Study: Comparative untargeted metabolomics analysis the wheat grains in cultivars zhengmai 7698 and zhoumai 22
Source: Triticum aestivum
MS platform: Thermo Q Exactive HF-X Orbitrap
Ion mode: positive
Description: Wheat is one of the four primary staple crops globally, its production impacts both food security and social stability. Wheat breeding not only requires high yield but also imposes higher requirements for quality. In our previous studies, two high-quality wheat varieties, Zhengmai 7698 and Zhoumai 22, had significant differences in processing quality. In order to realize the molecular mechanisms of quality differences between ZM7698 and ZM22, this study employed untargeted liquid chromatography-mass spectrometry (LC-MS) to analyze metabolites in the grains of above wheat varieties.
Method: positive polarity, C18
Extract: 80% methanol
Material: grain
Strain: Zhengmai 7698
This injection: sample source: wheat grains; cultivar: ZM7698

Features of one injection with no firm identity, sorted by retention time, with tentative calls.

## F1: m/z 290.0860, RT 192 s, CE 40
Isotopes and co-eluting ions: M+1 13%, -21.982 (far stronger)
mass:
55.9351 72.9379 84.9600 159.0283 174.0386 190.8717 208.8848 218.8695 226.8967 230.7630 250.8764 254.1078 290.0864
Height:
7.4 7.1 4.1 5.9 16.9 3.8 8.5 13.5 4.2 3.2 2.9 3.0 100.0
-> Likely formula C10H13N5O4 ([M+Na]+, ion C10H13N5NaO4+).

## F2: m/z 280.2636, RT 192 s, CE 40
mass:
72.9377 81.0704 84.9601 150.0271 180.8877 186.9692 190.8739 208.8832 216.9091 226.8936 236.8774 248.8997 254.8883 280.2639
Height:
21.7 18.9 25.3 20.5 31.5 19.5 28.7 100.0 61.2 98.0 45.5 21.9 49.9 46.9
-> Low-mass fragments fit 81.0704 C6H9+. The spectrum may be mixed.

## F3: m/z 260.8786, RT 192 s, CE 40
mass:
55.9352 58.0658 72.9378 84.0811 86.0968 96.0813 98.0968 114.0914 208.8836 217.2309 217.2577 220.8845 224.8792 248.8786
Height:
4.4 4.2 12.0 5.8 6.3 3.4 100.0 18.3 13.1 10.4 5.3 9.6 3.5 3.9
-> Unassigned. The spectrum may be mixed.

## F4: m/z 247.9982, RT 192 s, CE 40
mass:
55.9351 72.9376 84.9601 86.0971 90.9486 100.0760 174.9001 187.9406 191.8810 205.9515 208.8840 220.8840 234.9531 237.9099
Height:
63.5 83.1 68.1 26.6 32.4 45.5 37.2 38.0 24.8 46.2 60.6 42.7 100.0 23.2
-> Reads as inorganic or metal-containing ion. The spectrum may be mixed.

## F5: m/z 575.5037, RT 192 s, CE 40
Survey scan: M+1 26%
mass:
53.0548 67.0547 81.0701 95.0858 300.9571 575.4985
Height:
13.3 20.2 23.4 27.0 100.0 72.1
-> Low-mass fragments fit 95.0858 C7H11+, 81.0701 C6H9+, 67.0547 C5H7+.

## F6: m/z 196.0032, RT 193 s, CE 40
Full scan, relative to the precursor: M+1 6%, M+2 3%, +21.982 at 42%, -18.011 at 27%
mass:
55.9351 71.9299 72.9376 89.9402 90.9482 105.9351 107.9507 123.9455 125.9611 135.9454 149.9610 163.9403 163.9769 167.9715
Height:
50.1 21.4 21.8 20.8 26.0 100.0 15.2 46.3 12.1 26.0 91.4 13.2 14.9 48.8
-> Reads as inorganic or metal-containing ion.

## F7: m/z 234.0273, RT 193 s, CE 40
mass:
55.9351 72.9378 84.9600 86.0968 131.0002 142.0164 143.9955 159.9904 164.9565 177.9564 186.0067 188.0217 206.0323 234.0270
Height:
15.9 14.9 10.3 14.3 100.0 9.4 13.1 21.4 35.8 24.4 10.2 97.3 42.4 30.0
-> Probably not a sample metabolite as such: nickel adduct ion, NiC7H14NO4+.

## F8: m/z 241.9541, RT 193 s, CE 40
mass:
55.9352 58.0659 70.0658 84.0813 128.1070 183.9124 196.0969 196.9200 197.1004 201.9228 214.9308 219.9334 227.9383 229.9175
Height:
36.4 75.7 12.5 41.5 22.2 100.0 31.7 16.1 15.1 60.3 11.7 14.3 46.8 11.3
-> Probably not a sample metabolite as such: iron adduct ion, FeC4H10O6S+. The spectrum may be mixed.

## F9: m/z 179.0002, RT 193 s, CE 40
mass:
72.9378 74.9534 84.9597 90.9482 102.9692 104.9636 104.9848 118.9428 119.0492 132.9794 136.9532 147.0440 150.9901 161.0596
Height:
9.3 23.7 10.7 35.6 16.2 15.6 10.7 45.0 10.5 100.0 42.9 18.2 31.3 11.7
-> Reads as inorganic or metal-containing ion. The spectrum may be mixed.

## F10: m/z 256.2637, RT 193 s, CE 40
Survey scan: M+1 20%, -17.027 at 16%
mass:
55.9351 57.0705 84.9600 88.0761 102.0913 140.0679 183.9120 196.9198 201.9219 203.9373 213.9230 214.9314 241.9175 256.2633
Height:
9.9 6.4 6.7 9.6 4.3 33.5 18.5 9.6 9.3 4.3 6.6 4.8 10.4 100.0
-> Likely formula C16H33NO ([M+H]+, ion C16H34NO+).

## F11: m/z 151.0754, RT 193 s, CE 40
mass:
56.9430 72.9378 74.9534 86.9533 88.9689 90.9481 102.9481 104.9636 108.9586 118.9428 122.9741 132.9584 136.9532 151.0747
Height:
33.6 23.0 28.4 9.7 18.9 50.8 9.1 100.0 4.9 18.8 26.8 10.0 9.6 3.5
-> Reads as inorganic or metal-containing ion. The spectrum may be mixed.

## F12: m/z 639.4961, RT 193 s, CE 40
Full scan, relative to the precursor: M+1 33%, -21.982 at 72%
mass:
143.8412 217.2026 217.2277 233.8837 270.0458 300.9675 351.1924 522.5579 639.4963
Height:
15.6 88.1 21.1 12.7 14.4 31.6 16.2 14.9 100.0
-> Best ion formula, uncertain: C39H68NaO5+. Another ion of the same compound would help confirm this. Some main peaks are unassigned, so the spectrum may be mixed.

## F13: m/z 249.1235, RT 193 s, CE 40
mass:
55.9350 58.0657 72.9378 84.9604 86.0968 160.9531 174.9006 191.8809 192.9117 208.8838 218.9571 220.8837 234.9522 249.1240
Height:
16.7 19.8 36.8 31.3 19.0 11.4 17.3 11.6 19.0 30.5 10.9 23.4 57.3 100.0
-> Reads as inorganic or metal-containing ion. The spectrum may be mixed.

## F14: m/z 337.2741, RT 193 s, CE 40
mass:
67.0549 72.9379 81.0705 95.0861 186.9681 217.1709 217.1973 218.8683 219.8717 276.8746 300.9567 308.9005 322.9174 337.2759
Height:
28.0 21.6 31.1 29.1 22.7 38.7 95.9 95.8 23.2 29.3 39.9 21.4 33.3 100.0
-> Ion formula C21H37O3+; adduct and structure open. Some main peaks are unassigned, so the spectrum may be mixed. The spectrum may be mixed.

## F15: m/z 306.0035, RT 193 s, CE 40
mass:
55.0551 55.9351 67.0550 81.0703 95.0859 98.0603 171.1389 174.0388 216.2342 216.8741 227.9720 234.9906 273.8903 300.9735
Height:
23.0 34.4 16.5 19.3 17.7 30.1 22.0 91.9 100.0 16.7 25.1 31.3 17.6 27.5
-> Low-mass fragments fit 98.0603 C5H8NO+, 95.0859 C7H11+, 81.0703 C6H9+, 67.0550 C5H7+, 55.0551 C4H7+. The spectrum may be mixed.

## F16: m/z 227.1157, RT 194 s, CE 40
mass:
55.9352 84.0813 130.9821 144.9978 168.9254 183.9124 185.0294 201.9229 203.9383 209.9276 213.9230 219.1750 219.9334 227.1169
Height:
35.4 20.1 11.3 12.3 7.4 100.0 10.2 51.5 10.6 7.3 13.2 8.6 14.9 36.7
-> Ion formula C12H16N2NaO+; adduct and structure open. Another ion of the same compound would help confirm this. Some main peaks are unassigned, so the spectrum may be mixed. The spectrum may be mixed.

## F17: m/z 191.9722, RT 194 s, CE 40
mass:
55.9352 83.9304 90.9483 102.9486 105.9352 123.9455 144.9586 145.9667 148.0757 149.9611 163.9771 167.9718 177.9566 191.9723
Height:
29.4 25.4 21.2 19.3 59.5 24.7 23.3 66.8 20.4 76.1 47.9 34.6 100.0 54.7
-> Reads as inorganic or metal-containing ion. The spectrum may be mixed.

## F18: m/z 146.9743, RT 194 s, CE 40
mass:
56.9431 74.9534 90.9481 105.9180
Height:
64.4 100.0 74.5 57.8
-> Reads as inorganic or metal-containing ion. The spectrum may be mixed.

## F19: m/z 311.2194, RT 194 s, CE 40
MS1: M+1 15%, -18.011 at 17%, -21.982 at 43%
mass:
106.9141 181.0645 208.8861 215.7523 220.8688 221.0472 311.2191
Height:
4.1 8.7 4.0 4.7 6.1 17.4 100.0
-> Best ion formula, uncertain: C16H32NaO4+. Another ion of the same compound would help confirm this.

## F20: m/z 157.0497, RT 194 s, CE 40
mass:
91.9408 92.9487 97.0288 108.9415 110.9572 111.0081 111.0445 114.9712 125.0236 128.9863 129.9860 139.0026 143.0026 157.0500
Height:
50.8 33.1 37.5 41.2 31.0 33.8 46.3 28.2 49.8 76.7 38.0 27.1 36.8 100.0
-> Best ion formula, uncertain: C7H9O4+. A better scan would help confirm this. The spectrum may be mixed.

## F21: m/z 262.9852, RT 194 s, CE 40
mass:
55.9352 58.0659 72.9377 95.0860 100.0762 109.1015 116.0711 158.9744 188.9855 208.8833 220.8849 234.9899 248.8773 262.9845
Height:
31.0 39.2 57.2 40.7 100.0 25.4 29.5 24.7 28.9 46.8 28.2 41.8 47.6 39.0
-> Losses from the precursor: CO to 234.9899. Low-mass fragments fit 58.0659 C3H8N+. The spectrum may be mixed.

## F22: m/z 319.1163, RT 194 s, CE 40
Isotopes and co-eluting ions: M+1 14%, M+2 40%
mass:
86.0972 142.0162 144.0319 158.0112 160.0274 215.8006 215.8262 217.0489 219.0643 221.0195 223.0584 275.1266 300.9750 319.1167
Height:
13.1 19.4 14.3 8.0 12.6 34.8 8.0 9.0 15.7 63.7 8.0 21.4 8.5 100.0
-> Losses from the precursor: CO2 to 275.1266. Low-mass fragments fit 86.0972 C5H12N+. Possible markers: 86.0972 (leucine or isoleucine immonium).

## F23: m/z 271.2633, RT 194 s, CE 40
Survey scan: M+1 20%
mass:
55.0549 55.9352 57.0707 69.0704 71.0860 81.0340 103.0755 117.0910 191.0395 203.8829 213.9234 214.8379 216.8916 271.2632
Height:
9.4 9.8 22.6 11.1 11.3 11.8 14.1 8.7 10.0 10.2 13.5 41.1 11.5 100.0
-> Best ion formula, uncertain: C17H35O2+.

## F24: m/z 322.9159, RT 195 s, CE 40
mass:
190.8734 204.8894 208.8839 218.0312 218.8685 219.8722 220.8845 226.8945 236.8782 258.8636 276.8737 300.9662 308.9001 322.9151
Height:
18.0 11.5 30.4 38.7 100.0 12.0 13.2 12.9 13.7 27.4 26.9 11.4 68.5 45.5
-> Reads as inorganic or metal-containing ion.

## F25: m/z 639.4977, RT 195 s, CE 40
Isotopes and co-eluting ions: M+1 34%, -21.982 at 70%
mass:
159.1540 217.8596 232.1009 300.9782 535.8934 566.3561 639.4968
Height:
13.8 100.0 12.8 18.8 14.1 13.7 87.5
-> Best ion formula, uncertain: C39H68NaO5+. Another ion of the same compound would help confirm this. Some main peaks are unassigned, so the spectrum may be mixed.

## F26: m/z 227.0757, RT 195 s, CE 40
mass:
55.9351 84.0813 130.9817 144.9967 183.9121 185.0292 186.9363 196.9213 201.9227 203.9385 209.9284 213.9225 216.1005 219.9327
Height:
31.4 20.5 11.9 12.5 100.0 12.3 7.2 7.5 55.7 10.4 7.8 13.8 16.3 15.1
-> Unassigned. The spectrum may be mixed.

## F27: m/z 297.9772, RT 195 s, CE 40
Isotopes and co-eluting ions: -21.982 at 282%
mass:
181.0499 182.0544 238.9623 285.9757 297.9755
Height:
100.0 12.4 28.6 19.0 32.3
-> Reads as inorganic or metal-containing ion. A better scan would help confirm this.

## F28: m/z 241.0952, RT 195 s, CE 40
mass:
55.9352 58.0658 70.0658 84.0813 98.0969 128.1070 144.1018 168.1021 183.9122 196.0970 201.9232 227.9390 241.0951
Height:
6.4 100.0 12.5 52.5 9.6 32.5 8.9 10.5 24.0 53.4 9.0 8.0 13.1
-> Ranked ion formulas (unconfirmed): C12H14N2NaO2+ 0.08. Low-mass fragments fit 98.0969 C6H12N+, 84.0813 C5H10N+, 70.0658 C4H8N+, 58.0658 C3H8N+. Possible markers: 84.0813 (lysine or pipecolate immonium). The spectrum may be mixed.

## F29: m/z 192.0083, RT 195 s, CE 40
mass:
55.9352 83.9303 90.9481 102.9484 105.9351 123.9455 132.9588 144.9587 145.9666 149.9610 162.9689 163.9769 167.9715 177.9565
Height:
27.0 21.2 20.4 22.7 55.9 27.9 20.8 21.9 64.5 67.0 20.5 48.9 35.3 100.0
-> Reads as inorganic or metal-containing ion. The spectrum may be mixed.
